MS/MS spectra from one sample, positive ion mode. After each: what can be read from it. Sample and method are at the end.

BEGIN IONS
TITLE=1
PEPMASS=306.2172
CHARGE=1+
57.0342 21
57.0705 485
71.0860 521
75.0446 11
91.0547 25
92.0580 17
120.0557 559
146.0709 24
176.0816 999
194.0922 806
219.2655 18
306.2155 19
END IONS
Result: Tentative formulas, best first: C17H28N3O2+, score 0.84. Top candidate: [M+H]+ of C17H27N3O2. If C17H28N3O2+: peaks explained: 194.0922 C9H12N3O2+, 176.0816 C9H10N3O+, 120.0557 C6H6N3+, 71.0860 C5H11+, 57.0705 C4H9+. RT 336 s.

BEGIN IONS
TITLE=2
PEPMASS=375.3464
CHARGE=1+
55.0548 11
57.0705 345 C4H9+
69.0702 25
71.0860 304 C5H11+
73.0653 21
83.0859 23
85.1015 167 C6H13+
89.0601 999
97.1013 28
99.1169 10
107.0704 57 C4H11O3+
133.0860 86
151.0963 122 C6H15O4+
224.8137 14
END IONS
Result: Tentatively 1-[2-[2-(2-butoxyethoxy)ethoxy]ethoxy]dodecane, CCCCCCCCCCCCOCCOCCOCCOCCCC or a related isomer (C22H46O4, [M+H]+). RT 336 s.
Candidates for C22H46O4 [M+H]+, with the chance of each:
1-[2-[2-(2-butoxyethoxy)ethoxy]ethoxy]dodecane, CCCCCCCCCCCCOCCOCCOCCOCCCC 0.37
2-[2-(2-hexadecoxyethoxy)ethoxy]ethanol, CCCCCCCCCCCCCCCCOCCOCCOCCO 0.09
other 0.54

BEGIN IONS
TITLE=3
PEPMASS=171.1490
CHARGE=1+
55.0548 109 C4H7+
57.0452 11
69.0704 25
72.0449 934 C3H6NO+ (C6H13N lost)
72.0813 26
83.0859 262 C6H11+ (C3H8N2O lost)
86.0968 24
89.0713 999 C3H9N2O+ (C6H10 lost)
92.9472 11
94.0611 13
98.0963 13
126.0914 18
156.0931 20
171.1489 918 precursor
END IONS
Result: C9H19N2O+; most likely C9H18N2O as [M+H]+. No structure assigned. RT 336 s.
Candidates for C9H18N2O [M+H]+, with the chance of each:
3-Cyclohexyl-1,1-dimethylurea, CN(C)C(=O)NC1CCCCC1 0.28
other 0.72

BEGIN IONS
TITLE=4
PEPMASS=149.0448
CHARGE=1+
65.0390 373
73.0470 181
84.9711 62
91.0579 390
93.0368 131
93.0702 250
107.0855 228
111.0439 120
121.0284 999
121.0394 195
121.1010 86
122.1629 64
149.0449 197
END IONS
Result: Small ions: 121.0394 C6H5N2O+, 111.0439 C6H7O2+. RT 341 s.

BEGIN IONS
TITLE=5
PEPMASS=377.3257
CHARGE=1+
57.0705 999 C4H9+
69.0704 55 C5H9+
71.0860 899 C5H11+
85.1016 384 C6H13+
89.0601 945
99.1171 30
107.0704 68 C4H11O3+
113.1324 34
133.0859 282
151.0960 51 C6H15O4+
177.1115 36
195.1225 157 C8H19O5+
218.8974 62
303.3226 27
END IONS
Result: Tentatively 2-[2-[2-(2-tridecoxyethoxy)ethoxy]ethoxy]ethanol, CCCCCCCCCCCCCOCCOCCOCCOCCO or a related isomer (C21H44O5, [M+H]+). RT 341 s.
Candidates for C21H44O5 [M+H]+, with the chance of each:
2-[2-[2-(2-tridecoxyethoxy)ethoxy]ethoxy]ethanol, CCCCCCCCCCCCCOCCOCCOCCOCCO 0.58
other 0.42

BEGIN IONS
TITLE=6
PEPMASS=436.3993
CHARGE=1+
57.0705 118 C4H9+
74.0969 999
89.0601 21
144.9762 18
164.0702 43
224.7758 33
238.1198 18
281.9120 19
363.1985 40
END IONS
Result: Best ion formula, uncertain: C24H54NO5+. This ion alone may not settle the call. RT 345 s.

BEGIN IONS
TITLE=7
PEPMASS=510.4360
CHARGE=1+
57.0705 379 C4H9+
71.0860 396 C5H11+
73.0651 44 C4H9O+
85.1017 236 C6H13+
87.0442 33
89.0601 999
90.0634 34
99.1169 39
113.1324 39
133.0859 547
177.1123 121
183.2101 38
283.1746 107 C12H27O7+
465.3766 50
END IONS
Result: Tentatively CCCCCCCCCCCCCCCOCCOCCOCCOCCOCCOCCO or a related isomer (C27H56O7, [M+NH4]+). Class: Organooxygen compounds. RT 345 s.
Candidates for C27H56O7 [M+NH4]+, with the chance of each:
CCCCCCCCCCCCCCCOCCOCCOCCOCCOCCOCCO 0.64
other 0.36

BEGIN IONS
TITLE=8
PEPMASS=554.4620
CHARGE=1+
57.0704 335 C4H9+
69.0706 47 C5H9+
71.0860 417 C5H11+
72.0895 61
73.0655 59 C4H9O+
85.1016 210 C6H13+
89.0601 999
90.0638 74
117.0913 44 C6H13O2+
133.0858 472
177.1123 85
224.7586 42
224.7801 36
327.1997 36
END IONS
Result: Tentatively CCCCCCCCCCCCCCCOCCOCCOCCOCCOCCOCCOCCO or a related isomer (C29H60O8, [M+NH4]+). RT 346 s.
Candidates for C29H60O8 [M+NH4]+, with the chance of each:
CCCCCCCCCCCCCCCOCCOCCOCCOCCOCCOCCOCCO 0.63
other 0.37

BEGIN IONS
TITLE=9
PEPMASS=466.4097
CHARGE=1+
57.0705 303 C4H9+
71.0861 287 C5H11+
73.0653 38
85.1017 184 C6H13+
89.0601 999
90.0633 68
99.1168 31
107.0703 35
133.0859 488
151.0960 43 C6H15O4+
177.1122 75
195.1226 33
239.1491 173 C10H23O6+
421.3495 42
END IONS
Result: Tentatively CCCCCCCCCCCCCCCOCCOCCOCCOCCOCCO or a related isomer (C25H52O6, [M+NH4]+). Class: Organooxygen compounds. RT 349 s.
Candidates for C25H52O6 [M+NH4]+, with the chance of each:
CCCCCCCCCCCCCCCOCCOCCOCCOCCOCCO 0.56
other 0.44

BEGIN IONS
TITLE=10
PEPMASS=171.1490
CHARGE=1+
55.0548 98 C4H7+
66.0236 13
69.0703 20
72.0449 901 C3H6NO+ (C6H13N lost)
72.0812 21
83.0859 257 C6H11+ (C3H8N2O lost)
86.0967 41 C5H12N+ (C4H7NO lost)
89.0713 999 C3H9N2O+ (C6H10 lost)
98.0965 16
126.0910 16
156.0935 20
171.1490 897 precursor
END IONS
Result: C9H19N2O+; most likely C9H18N2O as [M+H]+. No structure assigned. RT 350 s.
Candidates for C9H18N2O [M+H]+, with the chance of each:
3-Cyclohexyl-1,1-dimethylurea, CN(C)C(=O)NC1CCCCC1 0.28
other 0.72

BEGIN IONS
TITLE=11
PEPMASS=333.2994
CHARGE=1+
57.0705 474 C4H9+
58.0657 137
59.0691 21
69.0704 24
71.0860 393 C5H11+
85.1016 226 C6H13+
89.0601 999
91.0546 259 C7H7+
92.0579 106
107.0705 50 C4H11O3+
133.0859 99
151.0963 173 C6H15O4+
240.2678 45
241.2714 115
END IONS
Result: Tentatively 2-[2-(2-tridecoxyethoxy)ethoxy]ethanol, CCCCCCCCCCCCCOCCOCCOCCO or a related isomer (C19H40O4, [M+H]+). Class: Organooxygen compounds. RT 351 s.
Candidates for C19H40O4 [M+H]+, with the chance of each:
2-[2-(2-tridecoxyethoxy)ethoxy]ethanol, CCCCCCCCCCCCCOCCOCCOCCO 0.57
2-[2-[2-(11-methyldodecoxy)ethoxy]ethoxy]ethanol, CC(C)CCCCCCCCCCOCCOCCOCCO 0.06
other 0.37

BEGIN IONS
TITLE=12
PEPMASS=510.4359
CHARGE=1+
57.0705 320 C4H9+
71.0860 258 C5H11+
73.0463 48
73.0650 65 C4H9O+
74.0971 55
85.1014 143 C6H13+
89.0601 999
133.0860 510
177.1117 132
220.7424 86
220.7650 69
283.1749 134 C12H27O7+
297.2899 61
492.5456 96
END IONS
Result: Tentatively CCCCCCCCCCCCCCCOCCOCCOCCOCCOCCOCCO or a related isomer (C27H56O7, [M+NH4]+). RT 351 s.
Candidates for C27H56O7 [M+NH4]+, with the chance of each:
CCCCCCCCCCCCCCCOCCOCCOCCOCCOCCOCCO 0.64
other 0.36

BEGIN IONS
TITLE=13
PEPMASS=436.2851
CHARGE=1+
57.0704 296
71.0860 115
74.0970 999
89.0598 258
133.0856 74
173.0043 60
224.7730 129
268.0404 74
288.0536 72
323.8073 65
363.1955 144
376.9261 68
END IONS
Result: Small ions: 133.0856 C6H13O3+, 89.0598 C4H9O2+, 71.0860 C5H11+. Possible markers: 89.0598 (polyethylene glycol unit). RT 352 s.

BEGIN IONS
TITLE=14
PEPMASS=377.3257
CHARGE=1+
57.0705 388 C4H9+
69.0704 43 C5H9+
71.0861 336 C5H11+
73.0653 25
74.0969 16
83.0859 20
85.1016 177 C6H13+
89.0601 999
107.0705 72 C4H11O3+
133.0859 266
151.0961 42 C6H15O4+
177.1121 37
195.1226 91 C8H19O5+
219.2786 31
END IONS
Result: Tentatively 2-[2-[2-(2-tridecoxyethoxy)ethoxy]ethoxy]ethanol, CCCCCCCCCCCCCOCCOCCOCCOCCO or a related isomer (C21H44O5, [M+H]+). RT 353 s.
Candidates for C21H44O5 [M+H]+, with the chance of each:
2-[2-[2-(2-tridecoxyethoxy)ethoxy]ethoxy]ethanol, CCCCCCCCCCCCCOCCOCCOCCOCCO 0.58
other 0.42

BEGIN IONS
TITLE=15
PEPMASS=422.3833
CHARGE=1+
57.0705 267 C4H9+
71.0860 260 C5H11+
74.0967 96
81.0702 64 C6H9+
85.1014 135 C6H13+
89.0601 999
90.0630 66
107.0697 73 C4H11O3+
133.0858 353
151.0969 69 C6H15O4+
177.1120 75
187.0741 68
195.1222 349 C8H19O5+
224.7748 63
END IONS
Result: Tentatively 2-[2-[2-(2-pentadecoxyethoxy)ethoxy]ethoxy]ethanol, CCCCCCCCCCCCCCCOCCOCCOCCOCCO or a related isomer (C23H48O5, [M+NH4]+). RT 353 s.
Candidates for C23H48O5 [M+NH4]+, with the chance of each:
2-[2-[2-(2-pentadecoxyethoxy)ethoxy]ethoxy]ethanol, CCCCCCCCCCCCCCCOCCOCCOCCOCCO 0.69
other 0.31

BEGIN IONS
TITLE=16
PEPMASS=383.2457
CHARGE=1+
57.0705 304 C4H9+
71.0861 230 C5H11+
81.0698 17
85.1015 111 C6H13+
87.0097 14
89.0601 538 C4H9O2+
95.0857 16
107.0705 999 C4H11O3+
124.9903 29
142.9379 15
218.9160 33
218.9417 50
303.3184 29
327.0779 33
END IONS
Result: Tentatively 2-(2-tetradecoxyethoxy)ethyl hydrogen sulfate, CCCCCCCCCCCCCCOCCOCCOS(=O)(=O)O or a related isomer (C18H38O6S, [M+H]+). Class: Organic sulfuric acids and derivatives. RT 354 s.
Candidates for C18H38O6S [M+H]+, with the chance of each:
2-(2-tetradecoxyethoxy)ethyl hydrogen sulfate, CCCCCCCCCCCCCCOCCOCCOS(=O)(=O)O 0.65
other 0.35

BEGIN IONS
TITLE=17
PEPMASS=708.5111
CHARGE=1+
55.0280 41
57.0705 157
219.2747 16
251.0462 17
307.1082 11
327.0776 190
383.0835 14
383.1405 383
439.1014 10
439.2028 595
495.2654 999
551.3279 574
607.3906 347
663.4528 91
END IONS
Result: Tentative formulas, best first: C44H71NO4P+, score 0.20. RT 364 s.

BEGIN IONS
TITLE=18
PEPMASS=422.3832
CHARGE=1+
57.0342 204 C3H5O+
57.0705 480 C4H9+
59.0497 55 C3H7O+
71.0861 628 C5H11+
75.0447 124 C3H7O2+
87.0444 47 C4H7O2+
89.0602 999
101.0601 140 C5H9O2+
107.0705 383 C4H11O3+
119.0708 124 C5H11O3+
145.0858 140 C7H13O3+
163.0966 52 C7H15O4+
181.1069 569 C7H17O5+
220.9464 51
END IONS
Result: Best ion formula, uncertain: C23H52NO5+. RT 365 s.

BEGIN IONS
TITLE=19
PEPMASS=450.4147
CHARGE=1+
57.0342 237 C3H5O+
57.0705 386 C4H9+
71.0861 503 C5H11+
74.0971 129
75.0447 119 C3H7O2+
89.0602 999
90.0635 90
101.0599 137 C5H9O2+
107.0705 232 C4H11O3+
119.0706 113 C5H11O3+
133.0860 292
134.0893 94
145.0862 117 C7H13O3+
181.1069 477 C7H17O5+
END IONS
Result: C25H56NO5+; most likely C25H52O5 as [M+NH4]+. No structure assigned. RT 365 s.

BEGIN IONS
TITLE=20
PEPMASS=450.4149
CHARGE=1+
57.0342 61 C3H5O+
57.0705 172 C4H9+
71.0861 126 C5H11+
74.0970 999
75.0443 60 C3H7O2+
90.9153 59
151.8887 49
155.8008 52
158.9737 51
181.1056 53
303.3203 110
325.2711 457
348.0832 59
370.3000 176
END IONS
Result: Best ion formula, uncertain: C25H56NO5+. A better scan would help confirm this. RT 376 s.

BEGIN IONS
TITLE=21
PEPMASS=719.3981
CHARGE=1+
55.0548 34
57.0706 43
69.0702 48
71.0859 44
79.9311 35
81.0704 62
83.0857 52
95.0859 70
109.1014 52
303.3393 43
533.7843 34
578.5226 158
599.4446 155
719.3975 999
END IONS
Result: Small ions: 109.1014 C8H13+, 95.0859 C7H11+, 83.0857 C6H11+, 71.0859 C5H11+, 69.0702 C5H9+. RT 392 s.

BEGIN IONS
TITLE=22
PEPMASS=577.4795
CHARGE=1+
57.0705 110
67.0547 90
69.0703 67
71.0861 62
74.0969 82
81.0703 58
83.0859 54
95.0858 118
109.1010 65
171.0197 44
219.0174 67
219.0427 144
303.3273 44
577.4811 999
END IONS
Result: Small ions: 109.1010 C8H13+, 95.0858 C7H11+, 83.0859 C6H11+, 81.0703 C6H9+, 74.0969 C4H12N+, 69.0703 C5H9+, 67.0547 C5H7+. RT 394 s.

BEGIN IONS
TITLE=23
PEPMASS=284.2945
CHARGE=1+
55.0548 120 C4H7+
57.0705 131 C4H9+
69.0703 178 C5H9+
70.0655 184 C4H8N+
71.0860 72 C5H11+
83.0861 60 C6H11+
84.0810 163 C5H10N+
95.0855 46 C7H11+
97.1014 86 C7H13+
127.9938 47
180.9964 50
284.2945 999 precursor
END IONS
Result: C18H38NO+; most likely C18H37NO as [M+H]+. No structure assigned. RT 402 s.
Candidates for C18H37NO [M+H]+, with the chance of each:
N-octadecylidenehydroxylamine, CCCCCCCCCCCCCCCCCC=NO 0.18
other 0.82

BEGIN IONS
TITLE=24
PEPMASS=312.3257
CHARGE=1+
55.0548 103 C4H7+
57.0705 149 C4H9+
69.0704 142 C5H9+
70.0656 127 C4H8N+
71.0860 104 C5H11+
83.0860 145 C6H11+
84.0809 148 C5H10N+
94.0382 50
97.1012 76 C7H13+
118.1023 40
224.7852 60
294.3124 63
302.0679 57
312.3256 999 precursor
END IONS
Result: C20H42NO+; most likely C20H41NO as [M+H]+. No structure assigned. RT 405 s.

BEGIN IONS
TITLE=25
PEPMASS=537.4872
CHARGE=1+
57.0705 791 C4H9+
67.0548 278 C5H7+
69.0705 449 C5H9+
71.0860 573 C5H11+
81.0703 546 C6H9+
83.0859 406 C6H11+
85.1015 394 C6H13+
95.0859 710 C7H11+
97.1014 277 C7H13+
109.1012 336 C8H13+
123.1167 201 C9H15+
220.2666 191
457.3489 999
537.4875 330 precursor
END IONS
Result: The ion is C34H65O4+. RT 408 s.

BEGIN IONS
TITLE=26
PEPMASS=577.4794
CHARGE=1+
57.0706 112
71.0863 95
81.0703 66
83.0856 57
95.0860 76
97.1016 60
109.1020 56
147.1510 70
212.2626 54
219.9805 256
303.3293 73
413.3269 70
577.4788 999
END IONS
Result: Small ions: 97.1016 C7H13+, 95.0860 C7H11+, 83.0856 C6H11+, 81.0703 C6H9+. RT 412 s.

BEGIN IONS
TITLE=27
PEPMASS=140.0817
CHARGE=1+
56.0500 26
57.0453 71 C2H5N2+ (C4H5NO lost)
57.9353 39
58.0293 245 C2H4NO+ (C4H6N2 lost)
71.0609 47 C3H7N2+ (C3H3NO lost)
82.0653 24
93.8601 24
95.0605 31
98.0716 999 C4H8N3+ (C2H2O lost)
99.0559 141 C4H7N2O+ (C2H3N lost)
116.9719 235
122.0713 632 C6H8N3+ (H2O lost)
140.0817 355 precursor
END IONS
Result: C6H10N3O+; most likely C6H9N3O as [M+H]+. No structure assigned. RT 425 s.

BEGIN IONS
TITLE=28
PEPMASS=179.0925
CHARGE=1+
56.0137 181 C2H2NO+
59.0497 41 C3H7O+
68.0500 68 C4H6N+
92.0733 24
95.0607 277 C5H7N2+ (C3H4N2O lost)
97.0396 85 C4H5N2O+ (C4H6N2 lost)
109.0280 25
119.0853 22
120.0554 51 C6H6N3+ (C2H5NO lost)
124.0876 39
137.0820 999 C6H9N4+ (C2H2O lost)
161.0818 39
179.0921 215 precursor
END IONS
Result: C8H11N4O+; most likely C8H10N4O as [M+H]+. No structure assigned. RT 432 s.

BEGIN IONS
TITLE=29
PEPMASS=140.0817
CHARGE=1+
57.0286 20
57.0453 89 C2H5N2+ (C4H5NO lost)
57.9354 76
58.0294 239 C2H4NO+ (C4H6N2 lost)
71.0608 68 C3H7N2+ (C3H3NO lost)
79.0306 21
95.0608 32
97.0761 26
98.0715 999 C4H8N3+ (C2H2O lost)
99.0554 103 C4H7N2O+ (C2H3N lost)
99.0916 22
116.9718 302
122.0713 679 C6H8N3+ (H2O lost)
140.0816 311 precursor
END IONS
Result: C6H10N3O+; most likely C6H9N3O as [M+H]+. No structure assigned. RT 442 s.

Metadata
Species: Streptomyces sp.
MS platform: Q Exactive HF
Study design: Non-targeted metabolomics of extracts from Streptomyces isolates, intended for natural product discovery in a teaching class. Extracts of several isolates are compared with a media blank and a QC mix.
Study: Tuebingen Natural Product discover Class
